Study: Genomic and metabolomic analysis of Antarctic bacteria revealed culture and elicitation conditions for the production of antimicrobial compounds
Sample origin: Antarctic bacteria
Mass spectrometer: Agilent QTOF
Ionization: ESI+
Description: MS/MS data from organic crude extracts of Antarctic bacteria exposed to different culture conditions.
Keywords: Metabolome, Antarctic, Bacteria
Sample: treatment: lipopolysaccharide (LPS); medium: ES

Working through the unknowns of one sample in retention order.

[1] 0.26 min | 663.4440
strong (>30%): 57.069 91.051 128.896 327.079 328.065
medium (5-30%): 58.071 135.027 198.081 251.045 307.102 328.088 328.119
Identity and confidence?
Ion formula probably C42H64O4P+. This scan alone may not settle the call.

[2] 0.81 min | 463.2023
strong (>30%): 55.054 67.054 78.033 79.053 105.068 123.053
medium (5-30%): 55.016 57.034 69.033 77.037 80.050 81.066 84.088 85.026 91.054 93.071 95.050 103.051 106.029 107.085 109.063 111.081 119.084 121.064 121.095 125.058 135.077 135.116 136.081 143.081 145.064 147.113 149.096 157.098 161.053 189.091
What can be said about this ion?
By mass alone: 121.095 C4H13N2O2+, 111.081 C7H11O+, 95.050 C6H7O+, 80.050 C5H6N+, 57.034 C3H5O+, 55.054 C4H7+.

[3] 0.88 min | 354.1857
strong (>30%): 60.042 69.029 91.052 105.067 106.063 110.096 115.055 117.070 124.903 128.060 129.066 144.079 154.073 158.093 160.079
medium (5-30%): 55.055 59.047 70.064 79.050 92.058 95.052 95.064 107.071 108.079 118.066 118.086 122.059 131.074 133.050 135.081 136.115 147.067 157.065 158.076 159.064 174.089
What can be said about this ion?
By mass alone: 118.086 C5H12NO2+, 117.070 C9H9+, 115.055 C9H7+, 70.064 C4H8N+, 59.047 C3H7O+, 55.055 C4H7+.

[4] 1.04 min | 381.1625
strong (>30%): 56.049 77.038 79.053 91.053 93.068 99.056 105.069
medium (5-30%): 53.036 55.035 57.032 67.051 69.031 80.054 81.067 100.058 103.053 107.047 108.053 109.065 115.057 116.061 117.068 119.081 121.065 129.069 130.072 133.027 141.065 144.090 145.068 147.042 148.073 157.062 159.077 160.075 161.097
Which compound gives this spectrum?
By mass alone: 99.056 C4H7N2O+, 57.032 C3H5O+, 56.049 C3H6N+.

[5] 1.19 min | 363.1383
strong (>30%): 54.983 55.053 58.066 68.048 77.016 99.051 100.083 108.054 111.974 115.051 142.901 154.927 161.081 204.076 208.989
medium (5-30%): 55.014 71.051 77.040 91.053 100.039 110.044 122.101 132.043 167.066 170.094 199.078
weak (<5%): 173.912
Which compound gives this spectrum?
By mass alone: 100.039 C4H6NO2+, 58.066 C3H8N+, 55.053 C4H7+.

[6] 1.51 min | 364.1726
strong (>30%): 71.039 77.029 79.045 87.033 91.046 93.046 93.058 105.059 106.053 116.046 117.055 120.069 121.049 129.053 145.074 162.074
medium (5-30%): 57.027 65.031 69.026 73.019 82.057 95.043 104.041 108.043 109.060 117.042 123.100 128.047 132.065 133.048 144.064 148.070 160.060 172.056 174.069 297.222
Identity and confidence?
Composition C19H26NO6+; not identified further. This ion alone may not settle the call. Much of the strong signal is not assigned to this ion.

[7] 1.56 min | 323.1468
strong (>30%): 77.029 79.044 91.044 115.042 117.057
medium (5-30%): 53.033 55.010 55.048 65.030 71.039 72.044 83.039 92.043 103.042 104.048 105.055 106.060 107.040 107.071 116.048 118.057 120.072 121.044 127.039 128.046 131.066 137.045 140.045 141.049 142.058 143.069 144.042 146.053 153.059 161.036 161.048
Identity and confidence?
Composition C17H23O6+; not identified further. This scan alone may not settle the call. Much of the strong signal is not assigned to this ion.

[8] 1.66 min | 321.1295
strong (>30%): 77.037 [C6H5+] 79.053 [C6H7+] 91.053 [C7H7+] 115.052 128.061 157.063
medium (5-30%): 53.039 [C4H5+] 55.017 [C3H3O+] 55.055 [C4H7+] 57.035 58.994 63.024 [C5H3+] 65.040 66.984 71.048 [C4H7O+] 78.042 80.058 94.039 103.054 [C8H7+] 105.066 106.074 107.047 [C7H7O+] 109.063 [C7H9O+] 116.058 119.078 120.042 127.051 130.075 140.058 141.063 145.067 153.062 158.070 207.095 220.066 230.078
Which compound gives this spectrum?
Ion C17H21O6+, likely [M+H]+ of C17H20O6; structure open. This scan alone may not settle the call.

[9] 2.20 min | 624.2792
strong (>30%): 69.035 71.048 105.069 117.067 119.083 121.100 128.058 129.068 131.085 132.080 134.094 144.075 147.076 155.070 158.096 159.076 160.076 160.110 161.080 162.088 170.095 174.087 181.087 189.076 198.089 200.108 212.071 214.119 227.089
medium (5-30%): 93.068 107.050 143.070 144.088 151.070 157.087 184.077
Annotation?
By mass alone: 158.096 C11H12N+, 144.075 C5H10N3O2+, 131.085 C10H11+, 69.035 C4H5O+.
